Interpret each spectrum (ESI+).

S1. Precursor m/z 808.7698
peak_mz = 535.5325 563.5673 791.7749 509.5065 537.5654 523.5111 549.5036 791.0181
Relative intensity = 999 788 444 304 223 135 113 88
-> Best ion formula, uncertain: C51H102NO5+. Observed at 4302 s.

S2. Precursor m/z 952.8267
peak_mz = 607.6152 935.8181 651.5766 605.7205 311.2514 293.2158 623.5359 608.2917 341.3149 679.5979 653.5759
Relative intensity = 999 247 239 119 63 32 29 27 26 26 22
assignment = [C44H79+] - - - - - - - - - -
-> Best ion formula, uncertain: C61H110NO6+. A better scan would help confirm this. Observed at 4300 s.

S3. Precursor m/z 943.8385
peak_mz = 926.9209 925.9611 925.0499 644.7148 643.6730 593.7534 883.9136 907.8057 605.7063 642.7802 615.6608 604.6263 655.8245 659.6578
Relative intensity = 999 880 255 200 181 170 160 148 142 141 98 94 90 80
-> Best ion formula, uncertain: C59H111N2O6+. Another ion of the same compound would help confirm this. Observed at 4281 s.

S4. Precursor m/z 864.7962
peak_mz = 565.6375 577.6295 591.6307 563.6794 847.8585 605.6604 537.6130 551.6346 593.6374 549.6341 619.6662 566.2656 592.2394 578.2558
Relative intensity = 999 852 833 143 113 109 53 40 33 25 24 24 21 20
assignment = - [C40H81O+] - - - [C42H85O+] - - - - - - - -
-> Best ion formula, uncertain: C54H106NO6+. A better scan would help confirm this. Observed at 4288 s.

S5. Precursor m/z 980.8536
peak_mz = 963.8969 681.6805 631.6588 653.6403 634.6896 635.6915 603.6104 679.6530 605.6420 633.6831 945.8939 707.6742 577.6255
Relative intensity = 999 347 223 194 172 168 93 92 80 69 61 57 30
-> Best ion formula, uncertain: C63H114NO6+. A better scan would help confirm this. Observed at 4305 s.

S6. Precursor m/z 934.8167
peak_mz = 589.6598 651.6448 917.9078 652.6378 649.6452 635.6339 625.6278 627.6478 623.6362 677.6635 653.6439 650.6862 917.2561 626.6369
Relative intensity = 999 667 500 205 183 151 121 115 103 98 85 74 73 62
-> Best ion formula, uncertain: C61H108NO5+. A better scan would help confirm this. Observed at 4290 s.

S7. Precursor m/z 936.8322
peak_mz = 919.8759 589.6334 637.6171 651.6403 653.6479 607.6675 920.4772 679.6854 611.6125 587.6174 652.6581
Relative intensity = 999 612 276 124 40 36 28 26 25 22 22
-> Best ion formula, uncertain: C61H110NO5+. A better scan would help confirm this. Observed at 4304 s.

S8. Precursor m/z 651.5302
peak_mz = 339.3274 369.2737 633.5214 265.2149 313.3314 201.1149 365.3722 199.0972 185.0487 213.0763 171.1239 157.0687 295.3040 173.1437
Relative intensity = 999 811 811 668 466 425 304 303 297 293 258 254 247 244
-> Composition C43H71O4+; not identified further. A better scan would help confirm this. Observed at 4295 s.

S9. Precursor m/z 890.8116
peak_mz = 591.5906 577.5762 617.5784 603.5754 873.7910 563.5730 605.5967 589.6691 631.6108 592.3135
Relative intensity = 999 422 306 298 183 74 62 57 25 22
assignment = - - - - [C56H105O6+ (loss of NH3)] [C38H75O2+] - - - -
-> Best ion formula, uncertain: C56H108NO6+. Observed at 4292 s.

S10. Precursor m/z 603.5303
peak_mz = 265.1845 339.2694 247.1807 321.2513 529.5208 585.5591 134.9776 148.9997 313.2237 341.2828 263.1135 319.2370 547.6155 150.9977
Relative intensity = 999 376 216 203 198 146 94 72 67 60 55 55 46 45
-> Composition C39H71O4+; not identified further. A better scan would help confirm this. Observed at 4300 s.

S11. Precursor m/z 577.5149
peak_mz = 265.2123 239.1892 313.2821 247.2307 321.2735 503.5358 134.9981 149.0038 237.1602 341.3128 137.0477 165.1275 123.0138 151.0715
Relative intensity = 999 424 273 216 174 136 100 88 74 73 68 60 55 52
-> Best ion formula, uncertain: C37H69O4+. A better scan would help confirm this. Observed at 4284 s.

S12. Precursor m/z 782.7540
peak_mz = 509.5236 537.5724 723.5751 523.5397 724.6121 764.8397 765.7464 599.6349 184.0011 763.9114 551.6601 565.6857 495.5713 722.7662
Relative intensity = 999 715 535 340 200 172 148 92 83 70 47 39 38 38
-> Composition C49H100NO5+; not identified further. A better scan would help confirm this. Much of the strong signal is not assigned to this ion. Observed at 4303 s.

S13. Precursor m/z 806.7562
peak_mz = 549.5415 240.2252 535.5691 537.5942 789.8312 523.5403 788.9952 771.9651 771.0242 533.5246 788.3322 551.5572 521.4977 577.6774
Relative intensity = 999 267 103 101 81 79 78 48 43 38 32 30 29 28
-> Best ion formula, uncertain: C51H100NO5+. Observed at 4296 s.

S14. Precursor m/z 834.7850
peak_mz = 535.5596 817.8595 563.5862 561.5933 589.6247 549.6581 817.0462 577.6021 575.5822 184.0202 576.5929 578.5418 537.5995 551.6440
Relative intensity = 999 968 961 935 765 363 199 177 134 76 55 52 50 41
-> Best ion formula, uncertain: C53H104NO5+. Observed at 4302 s.

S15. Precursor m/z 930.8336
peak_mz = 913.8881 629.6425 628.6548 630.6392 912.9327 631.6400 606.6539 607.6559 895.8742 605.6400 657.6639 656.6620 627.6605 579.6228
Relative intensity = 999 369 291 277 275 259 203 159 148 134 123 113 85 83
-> Composition C59H110NO6+; not identified further. The selected precursor is its M+2 isotope peak. Observed at 4298 s.

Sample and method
Sample origin: Homo sapiens
Acquired on: LTQ Orbitrap Velos
Run details: treatment: icMERS-CoV infection; time: 0 hours; material: Calu-3 2B4 cells; method: lipidomics, positive mode
Data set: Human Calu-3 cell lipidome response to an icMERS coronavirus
